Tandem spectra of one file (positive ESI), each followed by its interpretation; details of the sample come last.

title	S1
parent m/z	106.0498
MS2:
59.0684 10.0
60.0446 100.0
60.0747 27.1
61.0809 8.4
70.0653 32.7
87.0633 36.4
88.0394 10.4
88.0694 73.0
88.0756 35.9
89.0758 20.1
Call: Likely formula C3H7NO3 ([M+H]+, ion C3H8NO3+). Some main peaks are unassigned, so the spectrum may be mixed. The spectrum may be mixed. Retention time: 8.6 min. Energy setting: 57.

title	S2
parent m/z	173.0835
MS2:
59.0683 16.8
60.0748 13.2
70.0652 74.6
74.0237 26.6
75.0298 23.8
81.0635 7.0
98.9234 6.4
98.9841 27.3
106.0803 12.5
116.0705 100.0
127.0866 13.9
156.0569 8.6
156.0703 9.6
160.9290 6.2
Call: Fragments with one fitting formula: 70.0652 C4H8N+. The spectrum may be mixed. Retention time: 8.6 min. Energy setting: 57.

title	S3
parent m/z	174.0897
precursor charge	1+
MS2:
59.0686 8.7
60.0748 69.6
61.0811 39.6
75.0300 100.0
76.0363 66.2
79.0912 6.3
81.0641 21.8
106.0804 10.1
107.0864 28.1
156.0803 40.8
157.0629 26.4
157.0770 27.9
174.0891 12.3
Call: Mass differences fit NH3 to 157.0629, H2O to 156.0803. Retention time: 8.6 min. Energy setting: 57.

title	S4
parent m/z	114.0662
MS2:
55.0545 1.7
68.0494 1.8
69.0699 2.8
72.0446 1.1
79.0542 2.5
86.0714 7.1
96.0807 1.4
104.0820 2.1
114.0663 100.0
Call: [M+H]+ of C4H7N3O; a weak lead is Creatinine, CN1CC(=O)NC1=N or something close to it. Retention time: 8.6 min. Energy setting: 57.

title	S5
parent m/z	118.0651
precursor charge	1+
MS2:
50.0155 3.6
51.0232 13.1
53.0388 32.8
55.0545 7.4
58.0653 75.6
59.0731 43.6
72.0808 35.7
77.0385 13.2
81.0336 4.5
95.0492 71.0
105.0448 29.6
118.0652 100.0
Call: The ion is C8H8N+. Retention time: 8.7 min. Energy setting: 57.

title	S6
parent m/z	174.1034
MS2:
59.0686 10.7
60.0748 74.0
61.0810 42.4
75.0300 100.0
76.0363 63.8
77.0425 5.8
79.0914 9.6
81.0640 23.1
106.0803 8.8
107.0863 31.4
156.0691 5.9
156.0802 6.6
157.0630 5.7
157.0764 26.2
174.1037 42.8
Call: Mass differences fit NH3 to 157.0764. Fragments with one fitting formula: 157.0764 C10H9N2+. Retention time: 8.7 min. Energy setting: 57.

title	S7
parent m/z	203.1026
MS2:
60.0446 13.6 "C2H6NO+"
70.0652 100.0 "C4H8N+"
116.0707 26.1 "C5H10NO2+ loss of C3H5NO2"
203.1027 21.1 "precursor"
Call: Likely Ser-Pro, NC(CO)C(=O)N1CCCC1C(=O)O or a close isomer (C8H14N2O4, [M+H]+). Retention time: 8.7 min. Energy setting: 57.
Candidates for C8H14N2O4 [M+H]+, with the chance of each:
Ser-Pro, NC(CO)C(=O)N1CCCC1C(=O)O (0.70)
something else (0.30)

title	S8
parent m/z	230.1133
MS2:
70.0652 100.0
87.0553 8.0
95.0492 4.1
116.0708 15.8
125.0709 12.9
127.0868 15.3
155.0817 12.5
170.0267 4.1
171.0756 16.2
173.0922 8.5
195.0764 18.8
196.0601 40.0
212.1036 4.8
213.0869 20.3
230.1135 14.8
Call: Mass differences fit NH3 to 213.0869, H2O + NH3 to 195.0764, C2H5NO2 to 155.0817. Fragments with one fitting formula: 173.0922 C7H13N2O3+, 155.0817 C7H11N2O2+, 127.0868 C6H11N2O+, 125.0709 C6H9N2O+, 116.0708 C5H10NO2+, 87.0553 C3H7N2O+, 70.0652 C4H8N+. Retention time: 8.7 min. Energy setting: 57.

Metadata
Source: Homo sapiens
MS platform: Thermo Q Exactive HF hybrid Orbitrap
Run details: time: 4 days; strain: A549; treatment: mock infection (DMEM only); material: A549 cells; genotype: Human
Data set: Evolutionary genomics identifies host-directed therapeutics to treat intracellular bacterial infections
